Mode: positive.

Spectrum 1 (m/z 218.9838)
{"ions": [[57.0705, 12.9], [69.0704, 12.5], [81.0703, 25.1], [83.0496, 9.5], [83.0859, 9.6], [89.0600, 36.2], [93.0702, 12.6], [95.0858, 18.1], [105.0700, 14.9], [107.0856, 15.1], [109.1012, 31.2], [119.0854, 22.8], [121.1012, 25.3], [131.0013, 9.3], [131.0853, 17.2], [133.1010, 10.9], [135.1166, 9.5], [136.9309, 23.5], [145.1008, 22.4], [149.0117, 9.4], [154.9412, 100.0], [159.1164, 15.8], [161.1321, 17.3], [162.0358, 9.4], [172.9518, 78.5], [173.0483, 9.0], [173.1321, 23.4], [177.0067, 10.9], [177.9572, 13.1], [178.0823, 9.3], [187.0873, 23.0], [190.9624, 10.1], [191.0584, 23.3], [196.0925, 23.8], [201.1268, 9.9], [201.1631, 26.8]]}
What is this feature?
No confident formula. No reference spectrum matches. Observed at 46.5 min.

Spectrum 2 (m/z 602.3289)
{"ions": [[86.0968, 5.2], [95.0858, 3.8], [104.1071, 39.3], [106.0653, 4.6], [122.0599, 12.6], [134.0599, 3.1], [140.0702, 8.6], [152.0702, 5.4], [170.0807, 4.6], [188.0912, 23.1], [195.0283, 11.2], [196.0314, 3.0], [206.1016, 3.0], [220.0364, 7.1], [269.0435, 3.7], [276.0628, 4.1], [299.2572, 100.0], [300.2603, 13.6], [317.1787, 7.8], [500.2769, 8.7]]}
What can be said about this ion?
By mass alone: 152.0702 C8H10NO2+, 140.0702 C7H10NO2+, 122.0599 C7H8NO+, 104.1071 C5H14NO+. Often a marker: 104.1071 (choline); isomers are possible. No confident formula. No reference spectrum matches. Observed at 46.6 min.

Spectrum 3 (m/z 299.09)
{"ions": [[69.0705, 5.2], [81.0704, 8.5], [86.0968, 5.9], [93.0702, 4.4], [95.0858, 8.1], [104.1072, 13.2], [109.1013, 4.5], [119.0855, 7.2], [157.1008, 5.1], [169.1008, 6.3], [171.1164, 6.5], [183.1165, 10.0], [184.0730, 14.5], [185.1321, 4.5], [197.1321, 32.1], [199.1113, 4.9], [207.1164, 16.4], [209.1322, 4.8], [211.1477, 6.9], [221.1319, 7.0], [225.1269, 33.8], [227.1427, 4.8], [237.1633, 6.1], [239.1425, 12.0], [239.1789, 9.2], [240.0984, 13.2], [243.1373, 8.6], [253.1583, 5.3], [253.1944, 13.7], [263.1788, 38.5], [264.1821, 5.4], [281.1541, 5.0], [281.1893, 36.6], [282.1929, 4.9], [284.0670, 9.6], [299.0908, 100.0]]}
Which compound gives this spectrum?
By mass alone: 171.1164 C13H15+, 169.1008 C13H13+, 157.1008 C12H13+, 119.0855 C9H11+, 109.1013 C8H13+, 104.1072 C5H14NO+, 95.0858 C7H11+. Often a marker: 104.1072 (choline); isomers are possible. No confident formula. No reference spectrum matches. Observed at 46.7 min.

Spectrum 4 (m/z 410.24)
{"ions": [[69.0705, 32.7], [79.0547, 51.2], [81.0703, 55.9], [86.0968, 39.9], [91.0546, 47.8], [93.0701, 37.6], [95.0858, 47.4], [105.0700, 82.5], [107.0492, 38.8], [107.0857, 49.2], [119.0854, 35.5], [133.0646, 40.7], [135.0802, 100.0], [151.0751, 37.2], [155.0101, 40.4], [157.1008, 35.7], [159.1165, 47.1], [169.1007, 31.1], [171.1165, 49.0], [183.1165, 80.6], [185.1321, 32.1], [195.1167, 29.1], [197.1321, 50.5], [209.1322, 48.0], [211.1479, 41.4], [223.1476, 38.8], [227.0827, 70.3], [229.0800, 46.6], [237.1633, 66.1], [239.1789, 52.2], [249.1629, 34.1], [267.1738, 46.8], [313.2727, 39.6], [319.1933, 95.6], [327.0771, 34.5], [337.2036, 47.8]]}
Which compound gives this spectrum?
By mass alone: 171.1165 C13H15+, 169.1007 C13H13+, 159.1165 C12H15+, 157.1008 C12H13+, 151.0751 C9H11O2+, 135.0802 C9H11O+, 119.0854 C9H11+, 107.0857 C8H11+, 107.0492 C7H7O+, 105.0700 C8H9+, 95.0858 C7H11+, 93.0701 C7H9+, 91.0546 C7H7+, 86.0968 C5H12N+. Often a marker: 91.0546 (benzyl or tropylium), 86.0968 (leucine or isoleucine immonium); isomers are possible. No confident formula. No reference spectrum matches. Observed at 46.8 min.

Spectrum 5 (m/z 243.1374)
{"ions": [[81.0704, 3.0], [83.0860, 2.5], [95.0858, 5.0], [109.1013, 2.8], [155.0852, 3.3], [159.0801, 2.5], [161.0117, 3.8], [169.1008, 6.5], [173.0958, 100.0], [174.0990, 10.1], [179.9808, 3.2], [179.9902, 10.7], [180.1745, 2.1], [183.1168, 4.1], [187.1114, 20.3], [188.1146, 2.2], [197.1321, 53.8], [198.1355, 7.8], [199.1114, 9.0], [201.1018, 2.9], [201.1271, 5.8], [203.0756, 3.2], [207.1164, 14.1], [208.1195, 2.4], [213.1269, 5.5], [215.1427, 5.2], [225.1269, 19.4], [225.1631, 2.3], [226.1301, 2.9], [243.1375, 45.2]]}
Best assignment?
By mass alone: 169.1008 C13H13+, 95.0858 C7H11+. No confident formula. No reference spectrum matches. Observed at 46.8 min.

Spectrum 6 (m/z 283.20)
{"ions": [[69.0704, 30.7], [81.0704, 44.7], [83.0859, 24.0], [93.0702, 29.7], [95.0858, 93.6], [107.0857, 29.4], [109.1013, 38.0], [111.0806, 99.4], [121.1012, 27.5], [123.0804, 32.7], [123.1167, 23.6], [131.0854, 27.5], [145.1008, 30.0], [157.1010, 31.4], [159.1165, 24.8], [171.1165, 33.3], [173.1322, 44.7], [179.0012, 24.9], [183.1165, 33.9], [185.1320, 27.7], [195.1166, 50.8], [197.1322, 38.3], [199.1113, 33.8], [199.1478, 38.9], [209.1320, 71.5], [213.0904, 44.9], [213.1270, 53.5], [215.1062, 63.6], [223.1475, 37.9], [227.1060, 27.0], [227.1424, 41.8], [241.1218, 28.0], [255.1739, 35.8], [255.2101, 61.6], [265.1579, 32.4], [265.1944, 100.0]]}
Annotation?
By mass alone: 123.1167 C9H15+, 123.0804 C8H11O+, 111.0806 C7H11O+, 109.1013 C8H13+, 107.0857 C8H11+, 95.0858 C7H11+, 93.0702 C7H9+. No confident formula. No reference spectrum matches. Observed at 46.9 min.

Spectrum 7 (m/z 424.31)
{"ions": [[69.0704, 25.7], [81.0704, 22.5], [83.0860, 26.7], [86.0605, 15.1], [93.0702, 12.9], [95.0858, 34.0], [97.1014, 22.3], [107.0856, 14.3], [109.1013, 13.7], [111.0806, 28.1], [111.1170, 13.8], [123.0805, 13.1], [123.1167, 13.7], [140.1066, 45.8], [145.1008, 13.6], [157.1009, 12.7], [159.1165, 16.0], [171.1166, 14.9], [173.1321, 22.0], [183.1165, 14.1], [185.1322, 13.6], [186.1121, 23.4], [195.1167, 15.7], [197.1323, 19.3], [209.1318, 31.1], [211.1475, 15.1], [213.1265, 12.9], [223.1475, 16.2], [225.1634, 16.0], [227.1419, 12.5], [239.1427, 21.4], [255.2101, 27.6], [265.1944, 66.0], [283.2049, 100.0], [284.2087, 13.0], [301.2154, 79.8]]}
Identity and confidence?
By mass alone: 173.1321 C13H17+, 171.1166 C13H15+, 159.1165 C12H15+, 157.1009 C12H13+, 145.1008 C11H13+, 140.1066 C8H14NO+, 123.1167 C9H15+, 123.0805 C8H11O+, 111.1170 C8H15+, 111.0806 C7H11O+, 109.1013 C8H13+, 107.0856 C8H11+, 97.1014 C7H13+, 95.0858 C7H11+, 93.0702 C7H9+. No confident formula. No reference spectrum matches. Observed at 46.9 min.

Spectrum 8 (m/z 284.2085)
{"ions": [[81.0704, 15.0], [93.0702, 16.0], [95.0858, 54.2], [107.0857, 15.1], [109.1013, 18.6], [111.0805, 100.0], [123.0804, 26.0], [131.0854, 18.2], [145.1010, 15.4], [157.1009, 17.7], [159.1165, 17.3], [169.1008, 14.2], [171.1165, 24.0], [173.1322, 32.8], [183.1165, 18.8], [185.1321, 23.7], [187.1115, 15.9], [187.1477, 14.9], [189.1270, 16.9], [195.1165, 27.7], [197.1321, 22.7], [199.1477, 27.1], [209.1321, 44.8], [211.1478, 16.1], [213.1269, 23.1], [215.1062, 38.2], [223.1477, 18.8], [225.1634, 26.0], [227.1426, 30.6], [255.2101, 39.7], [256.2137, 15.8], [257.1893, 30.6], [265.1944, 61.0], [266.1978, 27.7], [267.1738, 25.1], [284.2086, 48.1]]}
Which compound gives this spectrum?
By mass alone: 173.1322 C13H17+, 159.1165 C12H15+, 145.1010 C11H13+, 131.0854 C10H11+, 109.1013 C8H13+, 107.0857 C8H11+, 95.0858 C7H11+, 93.0702 C7H9+. No confident formula. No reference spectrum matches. Observed at 47.0 min.

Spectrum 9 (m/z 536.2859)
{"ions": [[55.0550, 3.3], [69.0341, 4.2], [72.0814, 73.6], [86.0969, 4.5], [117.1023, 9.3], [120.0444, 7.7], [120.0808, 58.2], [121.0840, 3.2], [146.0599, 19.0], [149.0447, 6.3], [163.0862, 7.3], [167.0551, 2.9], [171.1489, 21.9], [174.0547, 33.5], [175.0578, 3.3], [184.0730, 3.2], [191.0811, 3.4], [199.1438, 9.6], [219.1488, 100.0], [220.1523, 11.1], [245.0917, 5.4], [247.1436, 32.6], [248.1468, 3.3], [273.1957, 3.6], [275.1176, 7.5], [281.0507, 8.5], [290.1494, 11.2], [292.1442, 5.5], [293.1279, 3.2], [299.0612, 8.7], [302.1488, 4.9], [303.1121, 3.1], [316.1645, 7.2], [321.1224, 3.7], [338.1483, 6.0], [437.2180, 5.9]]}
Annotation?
By mass alone: 171.1489 C9H19N2O+, 149.0447 C5H9O5+, 120.0808 C8H10N+, 117.1023 C5H13N2O+. Often a marker: 120.0808 (phenylalanine immonium); isomers are possible. No confident formula. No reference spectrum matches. Observed at 47.1 min.

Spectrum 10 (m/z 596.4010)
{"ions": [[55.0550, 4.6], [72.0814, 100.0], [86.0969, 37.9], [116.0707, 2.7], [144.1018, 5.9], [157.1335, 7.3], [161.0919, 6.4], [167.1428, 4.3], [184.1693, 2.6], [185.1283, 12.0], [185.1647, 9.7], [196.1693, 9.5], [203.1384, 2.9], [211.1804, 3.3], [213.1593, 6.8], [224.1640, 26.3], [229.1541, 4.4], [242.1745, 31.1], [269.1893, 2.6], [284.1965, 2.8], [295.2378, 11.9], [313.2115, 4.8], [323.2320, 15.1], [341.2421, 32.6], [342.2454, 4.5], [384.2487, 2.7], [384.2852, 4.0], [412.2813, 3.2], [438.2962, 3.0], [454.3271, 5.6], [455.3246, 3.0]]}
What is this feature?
By mass alone: 161.0919 C6H13N2O3+, 157.1335 C8H17N2O+, 144.1018 C7H14NO2+. No confident formula. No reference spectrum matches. Observed at 47.1 min.

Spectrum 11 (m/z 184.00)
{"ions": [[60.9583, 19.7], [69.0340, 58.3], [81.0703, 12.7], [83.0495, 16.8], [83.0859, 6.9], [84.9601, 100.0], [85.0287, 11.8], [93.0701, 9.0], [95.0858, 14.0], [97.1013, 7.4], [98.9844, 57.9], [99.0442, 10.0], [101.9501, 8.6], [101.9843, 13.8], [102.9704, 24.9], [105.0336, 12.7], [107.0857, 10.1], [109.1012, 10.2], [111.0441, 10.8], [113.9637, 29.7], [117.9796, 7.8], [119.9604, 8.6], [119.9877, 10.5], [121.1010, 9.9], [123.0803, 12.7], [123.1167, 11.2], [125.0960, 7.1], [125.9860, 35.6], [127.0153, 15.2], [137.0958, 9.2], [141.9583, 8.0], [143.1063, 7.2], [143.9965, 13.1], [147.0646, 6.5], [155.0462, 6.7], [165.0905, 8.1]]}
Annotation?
No confident formula. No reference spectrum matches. Observed at 47.1 min.

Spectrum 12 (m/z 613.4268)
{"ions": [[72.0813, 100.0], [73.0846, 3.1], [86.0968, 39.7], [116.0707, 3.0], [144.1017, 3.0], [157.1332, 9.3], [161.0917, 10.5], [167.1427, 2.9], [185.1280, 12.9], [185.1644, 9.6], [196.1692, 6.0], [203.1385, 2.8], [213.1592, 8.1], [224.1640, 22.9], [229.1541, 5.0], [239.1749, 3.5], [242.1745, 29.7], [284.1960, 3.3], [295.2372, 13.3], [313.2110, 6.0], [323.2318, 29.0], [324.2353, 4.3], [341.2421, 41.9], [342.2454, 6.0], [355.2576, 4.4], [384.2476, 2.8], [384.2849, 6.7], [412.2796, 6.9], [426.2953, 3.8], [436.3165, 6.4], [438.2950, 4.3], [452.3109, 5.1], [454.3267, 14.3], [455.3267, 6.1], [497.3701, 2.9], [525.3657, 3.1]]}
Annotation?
By mass alone: 161.0917 C6H13N2O3+, 157.1332 C8H17N2O+. No confident formula. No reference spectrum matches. Observed at 47.2 min.

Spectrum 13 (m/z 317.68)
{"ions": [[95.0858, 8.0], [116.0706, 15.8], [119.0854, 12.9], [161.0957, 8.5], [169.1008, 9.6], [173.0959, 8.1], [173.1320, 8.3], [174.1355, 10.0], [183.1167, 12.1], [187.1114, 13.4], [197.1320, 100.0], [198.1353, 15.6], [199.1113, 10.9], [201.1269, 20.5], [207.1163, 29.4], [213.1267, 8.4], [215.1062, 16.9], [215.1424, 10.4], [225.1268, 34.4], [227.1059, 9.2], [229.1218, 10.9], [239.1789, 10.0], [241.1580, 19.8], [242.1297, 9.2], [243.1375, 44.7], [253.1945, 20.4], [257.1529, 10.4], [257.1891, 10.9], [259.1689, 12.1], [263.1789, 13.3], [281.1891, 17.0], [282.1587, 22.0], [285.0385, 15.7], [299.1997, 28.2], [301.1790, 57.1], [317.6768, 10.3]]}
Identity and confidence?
By mass alone: 116.0706 C5H10NO2+, 95.0858 C7H11+. No confident formula. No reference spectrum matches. Observed at 47.2 min.

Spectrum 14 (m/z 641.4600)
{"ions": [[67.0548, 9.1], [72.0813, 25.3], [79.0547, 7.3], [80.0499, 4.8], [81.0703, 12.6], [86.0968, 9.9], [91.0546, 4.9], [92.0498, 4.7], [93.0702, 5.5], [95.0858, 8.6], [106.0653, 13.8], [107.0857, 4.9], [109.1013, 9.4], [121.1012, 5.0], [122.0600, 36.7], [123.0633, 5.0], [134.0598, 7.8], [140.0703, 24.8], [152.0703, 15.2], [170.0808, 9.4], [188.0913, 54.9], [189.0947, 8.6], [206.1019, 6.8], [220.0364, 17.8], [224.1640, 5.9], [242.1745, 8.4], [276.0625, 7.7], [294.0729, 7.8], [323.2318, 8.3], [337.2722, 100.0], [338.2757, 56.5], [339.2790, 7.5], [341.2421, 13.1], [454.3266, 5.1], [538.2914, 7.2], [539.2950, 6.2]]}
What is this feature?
By mass alone: 170.0808 C8H12NO3+, 152.0703 C8H10NO2+, 140.0703 C7H10NO2+, 122.0600 C7H8NO+, 109.1013 C8H13+, 106.0653 C7H8N+, 95.0858 C7H11+, 93.0702 C7H9+. No confident formula. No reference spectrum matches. Observed at 47.2 min.

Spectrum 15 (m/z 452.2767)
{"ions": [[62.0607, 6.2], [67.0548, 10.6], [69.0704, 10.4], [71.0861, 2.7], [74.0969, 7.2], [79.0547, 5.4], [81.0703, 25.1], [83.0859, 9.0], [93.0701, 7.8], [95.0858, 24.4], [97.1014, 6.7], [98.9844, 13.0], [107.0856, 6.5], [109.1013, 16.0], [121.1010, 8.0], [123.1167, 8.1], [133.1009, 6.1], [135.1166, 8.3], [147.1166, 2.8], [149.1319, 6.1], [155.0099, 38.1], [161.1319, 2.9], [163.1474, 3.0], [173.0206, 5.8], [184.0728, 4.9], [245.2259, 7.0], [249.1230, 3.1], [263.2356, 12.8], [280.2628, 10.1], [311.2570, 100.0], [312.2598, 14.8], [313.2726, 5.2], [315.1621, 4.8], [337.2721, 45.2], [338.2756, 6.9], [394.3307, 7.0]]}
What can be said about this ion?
By mass alone: 149.1319 C11H17+, 135.1166 C10H15+, 133.1009 C10H13+, 123.1167 C9H15+, 109.1013 C8H13+, 107.0856 C8H11+, 97.1014 C7H13+, 95.0858 C7H11+, 93.0701 C7H9+. No confident formula. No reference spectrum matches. Observed at 47.2 min.

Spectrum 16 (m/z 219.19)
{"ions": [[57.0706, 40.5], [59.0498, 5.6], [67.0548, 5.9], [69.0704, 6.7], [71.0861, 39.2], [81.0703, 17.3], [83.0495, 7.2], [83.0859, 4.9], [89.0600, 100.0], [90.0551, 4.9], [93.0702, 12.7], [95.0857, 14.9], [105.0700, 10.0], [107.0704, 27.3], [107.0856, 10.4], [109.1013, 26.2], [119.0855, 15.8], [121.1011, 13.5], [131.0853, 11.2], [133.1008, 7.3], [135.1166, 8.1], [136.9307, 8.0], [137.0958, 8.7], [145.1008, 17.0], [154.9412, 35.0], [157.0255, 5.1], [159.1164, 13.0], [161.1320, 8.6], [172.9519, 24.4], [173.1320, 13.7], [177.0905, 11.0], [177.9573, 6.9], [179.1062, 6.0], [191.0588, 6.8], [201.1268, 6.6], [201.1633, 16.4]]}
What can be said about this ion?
No confident formula. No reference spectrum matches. Observed at 47.2 min.

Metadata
Species: Aspergillus wentii
Mass spectrometer: Q Exactive
Study: FAC-MS A terreus
